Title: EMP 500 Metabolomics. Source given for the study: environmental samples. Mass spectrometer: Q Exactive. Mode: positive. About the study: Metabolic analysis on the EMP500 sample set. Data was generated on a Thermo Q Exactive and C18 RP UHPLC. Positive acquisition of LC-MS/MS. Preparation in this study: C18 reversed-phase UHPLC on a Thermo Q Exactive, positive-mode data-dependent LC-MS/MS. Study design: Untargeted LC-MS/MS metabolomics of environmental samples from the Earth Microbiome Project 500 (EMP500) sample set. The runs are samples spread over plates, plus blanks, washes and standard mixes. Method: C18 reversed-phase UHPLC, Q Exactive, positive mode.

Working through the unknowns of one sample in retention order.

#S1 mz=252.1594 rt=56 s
60.045 [37] "C2H6NO+"; 84.960 [150]; 87.045 [42] "C4H7O2+"; 89.060 [50]; 92.946 [34]; 93.070 [43] "C7H9+"; 98.024 [33] "C4H4NO2+"; 100.076 [207] "C5H10NO+"; 120.081 [143] "C8H10N+"; 136.061 [42]; 166.087 [57] "C9H12NO2+"; 208.985 [55]; 210.951 [88]; 224.869 [36]; 228.917 [55]; 228.963 [45]; 233.129 [54]; 252.159 [999] "C14H22NO3+ (precursor)".
Tentative composition C14H22NO3+. Confidence 0.74.

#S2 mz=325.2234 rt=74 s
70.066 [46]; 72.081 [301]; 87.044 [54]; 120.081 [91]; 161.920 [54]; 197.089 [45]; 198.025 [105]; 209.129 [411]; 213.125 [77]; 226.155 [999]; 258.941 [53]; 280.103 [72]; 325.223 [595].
Candidate ion formulas, none certain: C16H29N4O3+, score 0.69. Top candidate: [M+H]+ of C16H28N4O3. Under C16H29N4O3+: main product ions: 226.155 C11H20N3O2+, 213.125 C10H17N2O3+, 209.129 C11H17N2O2+, 120.081 C8H10N+, 87.044 C4H7O2+, 72.081 C4H10N+, 70.066 C4H8N+.

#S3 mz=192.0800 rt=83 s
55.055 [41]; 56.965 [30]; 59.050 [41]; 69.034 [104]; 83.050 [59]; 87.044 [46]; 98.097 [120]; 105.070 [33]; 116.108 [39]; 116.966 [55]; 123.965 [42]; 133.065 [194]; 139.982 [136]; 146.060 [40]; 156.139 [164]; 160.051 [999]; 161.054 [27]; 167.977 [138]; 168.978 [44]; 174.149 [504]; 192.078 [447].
By mass alone: 98.097 C6H12N+, 83.050 C5H7O+, 69.034 C4H5O+.

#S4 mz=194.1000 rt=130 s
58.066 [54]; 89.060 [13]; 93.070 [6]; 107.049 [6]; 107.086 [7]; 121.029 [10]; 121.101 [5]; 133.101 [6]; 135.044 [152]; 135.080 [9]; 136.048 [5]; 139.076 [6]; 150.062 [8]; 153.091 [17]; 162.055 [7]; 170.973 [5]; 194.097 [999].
By mass alone: 58.066 C3H8N+.

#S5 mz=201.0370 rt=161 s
55.935 [39]; 67.055 [93]; 69.070 [70]; 71.050 [48]; 81.070 [238]; 85.065 [122]; 95.086 [211]; 119.086 [37]; 123.117 [33]; 128.951 [135]; 131.974 [69]; 135.946 [43]; 146.961 [95]; 147.117 [107]; 149.985 [44]; 153.956 [39]; 158.961 [30]; 165.128 [79]; 183.011 [49]; 183.138 [36]; 184.034 [999] "C12H8S+•"; 185.037 [61]; 201.037 [915] "C12H9OS+ (precursor)".
Tentative composition C12H9OS+. Confidence 0.68.
Chance of each structure for C12H8OS [M+H]+: Dibenzothiophene 5-Oxide, [O-][s+]1c2ccccc2c2ccccc21, p=0.33; not listed, p=0.67

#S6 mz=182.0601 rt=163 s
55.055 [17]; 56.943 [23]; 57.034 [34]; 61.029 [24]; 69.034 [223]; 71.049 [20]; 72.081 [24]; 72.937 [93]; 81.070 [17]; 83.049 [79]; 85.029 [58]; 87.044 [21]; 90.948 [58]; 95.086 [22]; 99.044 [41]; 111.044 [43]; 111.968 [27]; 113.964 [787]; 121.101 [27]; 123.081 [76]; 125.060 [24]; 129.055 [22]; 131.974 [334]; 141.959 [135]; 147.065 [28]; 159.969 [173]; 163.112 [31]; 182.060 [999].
Tentative composition C12H8NO+. Another ion of the same compound would help confirm this. Some main peaks are unassigned, so the spectrum may be mixed.

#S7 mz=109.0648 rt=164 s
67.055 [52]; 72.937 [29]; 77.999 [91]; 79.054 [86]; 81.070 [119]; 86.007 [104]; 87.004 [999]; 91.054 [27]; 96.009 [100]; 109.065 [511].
Composition C7H9O+; not identified further. This scan alone may not settle the call. Some main peaks are unassigned, so the spectrum may be mixed.

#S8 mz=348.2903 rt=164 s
57.034 [15] "C3H5O+"; 72.081 [15] "C4H10N+"; 81.070 [41] "C6H9+"; 83.049 [19] "C5H7O+"; 83.086 [15] "C6H11+"; 85.065 [17] "C5H9O+"; 93.070 [44] "C7H9+"; 95.049 [19] "C6H7O+"; 95.086 [45] "C7H11+"; 97.065 [20] "C6H9O+"; 99.044 [19] "C5H7O2+"; 105.070 [16] "C8H9+"; 107.085 [53] "C8H11+"; 109.065 [17] "C7H9O+"; 109.101 [57] "C8H13+"; 119.085 [41] "C9H11+"; 121.101 [22] "C9H13+"; 123.080 [16] "C8H11O+"; 123.117 [15] "C9H15+"; 125.096 [16] "C8H13O+"; 133.101 [44] "C10H13+"; 135.116 [19] "C10H15+"; 137.096 [21] "C9H13O+"; 147.116 [16] "C11H15+"; 151.076 [16] "C9H11O2+"; 171.116 [17] "C13H15+"; 173.132 [37] "C13H17+"; 187.149 [19] "C14H19+"; 215.178 [17]; 241.195 [18]; 285.123 [36]; 299.101 [17]; 303.100 [47]; 330.278 [39] "C22H36NO+"; 331.188 [21]; 348.290 [999] "C22H38NO2+ (precursor)".
Tentative composition C22H38NO2+. Confidence 0.89.

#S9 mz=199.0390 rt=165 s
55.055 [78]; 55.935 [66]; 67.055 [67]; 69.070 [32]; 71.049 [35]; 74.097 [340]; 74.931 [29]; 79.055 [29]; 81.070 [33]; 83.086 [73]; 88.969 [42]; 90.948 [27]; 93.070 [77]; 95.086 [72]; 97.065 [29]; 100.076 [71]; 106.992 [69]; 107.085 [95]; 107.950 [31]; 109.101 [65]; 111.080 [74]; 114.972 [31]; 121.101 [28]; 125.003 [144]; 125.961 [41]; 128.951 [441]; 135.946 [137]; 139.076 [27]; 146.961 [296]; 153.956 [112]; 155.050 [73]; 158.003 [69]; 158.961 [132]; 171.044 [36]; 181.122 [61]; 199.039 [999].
Neutral losses: CO2 to 155.050. By mass alone: 55.055 C4H7+.

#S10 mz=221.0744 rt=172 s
69.070 [12] "C5H9+"; 71.050 [9] "C4H7O+"; 79.054 [10] "C6H7+"; 81.070 [51] "C6H9+"; 83.049 [8] "C5H7O+"; 83.085 [7]; 90.977 [34]; 93.070 [39] "C7H9+"; 95.049 [10] "C6H7O+"; 95.086 [21] "C7H11+"; 105.070 [33] "C8H9+"; 107.086 [55] "C8H11+"; 109.065 [8] "C7H9O+"; 109.101 [28]; 119.086 [60] "C9H11+"; 121.101 [23] "C9H13+"; 123.080 [22] "C8H11O+"; 123.117 [27]; 133.101 [50] "C10H13+"; 135.117 [115]; 137.096 [10]; 147.117 [11]; 150.037 [21] "C8H8NS+"; 161.060 [8]; 161.096 [23] "C11H13O+"; 161.132 [23]; 163.112 [11]; 175.112 [12]; 175.149 [8]; 177.048 [72] "C9H9N2S+"; 179.105 [7]; 179.143 [8]; 203.107 [10]; 203.143 [21]; 203.179 [30]; 221.075 [999] "C11H13N2OS+ (precursor)".
Tentative composition C11H13N2OS+. This spectrum alone may not be enough to confirm it. Confidence 0.75.

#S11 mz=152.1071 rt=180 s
67.055 [8] "C5H7+"; 69.070 [8] "C5H9+"; 70.942 [22]; 81.070 [21] "C6H9+"; 87.004 [19]; 88.004 [69]; 88.023 [23]; 88.952 [10]; 89.013 [6]; 89.060 [31]; 91.054 [10] "C7H7+"; 93.070 [30] "C7H9+"; 95.049 [28] "C6H7O+"; 95.073 [23]; 95.086 [21] "C7H11+"; 96.081 [154] "C6H10N+"; 97.010 [25]; 98.018 [9]; 100.014 [9]; 100.024 [7]; 105.070 [17] "C8H9+"; 107.086 [102] "C8H11+"; 108.089 [11]; 109.065 [23] "C7H9O+"; 109.101 [25] "C8H13+"; 110.071 [10]; 111.044 [33]; 111.067 [7]; 111.080 [9] "C7H11O+"; 111.968 [46]; 124.112 [99] "C8H14N+"; 125.060 [20]; 128.020 [19]; 129.979 [25]; 137.083 [11]; 152.107 [999] "C9H14NO+ (precursor)".
Tentative composition C9H14NO+. Confidence 0.70.

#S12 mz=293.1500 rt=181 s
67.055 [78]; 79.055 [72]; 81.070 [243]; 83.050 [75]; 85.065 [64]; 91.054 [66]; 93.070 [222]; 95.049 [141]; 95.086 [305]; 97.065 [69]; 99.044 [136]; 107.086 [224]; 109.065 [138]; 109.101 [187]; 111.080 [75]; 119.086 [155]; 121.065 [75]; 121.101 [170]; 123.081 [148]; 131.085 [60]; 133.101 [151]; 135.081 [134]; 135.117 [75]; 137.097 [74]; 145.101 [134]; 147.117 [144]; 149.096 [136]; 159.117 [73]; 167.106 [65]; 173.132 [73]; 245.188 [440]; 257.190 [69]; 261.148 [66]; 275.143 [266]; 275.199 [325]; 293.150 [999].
By mass alone: 173.132 C13H17+, 159.117 C12H15+, 149.096 C10H13O+, 147.117 C11H15+, 145.101 C11H13+, 137.097 C9H13O+, 135.117 C10H15+, 135.081 C9H11O+, 133.101 C10H13+, 131.085 C10H11+, 123.081 C8H11O+, 121.101 C9H13+, 121.065 C8H9O+, 119.086 C9H11+, 111.080 C7H11O+, 109.101 C8H13+, 109.065 C7H9O+, 107.086 C8H11+, 99.044 C5H7O2+, 97.065 C6H9O+, 95.086 C7H11+, 95.049 C6H7O+, 93.070 C7H9+, 91.054 C7H7+, 85.065 C5H9O+, 83.050 C5H7O+, 81.070 C6H9+, 79.055 C6H7+, 67.055 C5H7+.

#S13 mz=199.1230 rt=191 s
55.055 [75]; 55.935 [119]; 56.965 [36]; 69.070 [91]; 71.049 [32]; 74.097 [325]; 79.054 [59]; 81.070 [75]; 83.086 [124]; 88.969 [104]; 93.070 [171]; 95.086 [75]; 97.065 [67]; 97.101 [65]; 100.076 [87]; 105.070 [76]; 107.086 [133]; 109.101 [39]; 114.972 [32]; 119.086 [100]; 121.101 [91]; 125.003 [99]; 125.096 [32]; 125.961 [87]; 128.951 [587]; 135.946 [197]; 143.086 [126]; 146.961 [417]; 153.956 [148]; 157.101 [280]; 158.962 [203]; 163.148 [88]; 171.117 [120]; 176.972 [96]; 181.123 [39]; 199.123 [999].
By mass alone: 171.117 C13H15+, 163.148 C12H19+, 157.101 C12H13+, 143.086 C11H11+, 121.101 C9H13+, 119.086 C9H11+, 109.101 C8H13+, 107.086 C8H11+, 105.070 C8H9+, 97.101 C7H13+, 95.086 C7H11+, 93.070 C7H9+, 83.086 C6H11+, 81.070 C6H9+, 79.054 C6H7+, 74.097 C4H12N+, 55.055 C4H7+.

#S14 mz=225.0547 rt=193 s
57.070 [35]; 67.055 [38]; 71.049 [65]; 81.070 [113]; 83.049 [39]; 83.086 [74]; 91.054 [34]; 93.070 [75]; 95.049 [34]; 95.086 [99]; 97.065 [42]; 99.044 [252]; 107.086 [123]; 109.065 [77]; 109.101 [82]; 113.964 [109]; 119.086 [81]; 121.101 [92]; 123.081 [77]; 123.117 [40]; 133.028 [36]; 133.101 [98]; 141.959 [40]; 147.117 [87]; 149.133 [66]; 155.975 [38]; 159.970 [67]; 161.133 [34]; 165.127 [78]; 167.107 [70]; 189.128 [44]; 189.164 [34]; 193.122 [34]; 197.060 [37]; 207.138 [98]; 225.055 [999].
Neutral losses: CO to 197.060. By mass alone: 99.044 C5H7O2+, 83.049 C5H7O+, 71.049 C4H7O+, 67.055 C5H7+, 57.070 C4H9+.

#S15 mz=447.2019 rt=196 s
69.034 [66] "C4H5O+"; 81.034 [31]; 83.050 [28]; 95.086 [64] "C7H11+"; 99.044 [26]; 105.070 [29]; 107.086 [58] "C8H11+"; 109.065 [22]; 109.101 [70] "C8H13+"; 111.044 [27]; 119.086 [329] "C9H11+"; 120.089 [149]; 121.029 [56] "C7H5O2+"; 121.101 [22]; 123.081 [35]; 129.055 [26]; 133.065 [999] "C9H9O+"; 133.101 [31]; 134.068 [53]; 135.081 [28]; 145.102 [23]; 147.044 [22]; 149.060 [26]; 150.064 [23]; 151.076 [27]; 151.112 [20]; 191.995 [20]; 279.124 [33]; 297.132 [25].
Ion C24H31O8+, likely [M+H]+ of C24H30O8; structure open. Confidence 0.84.
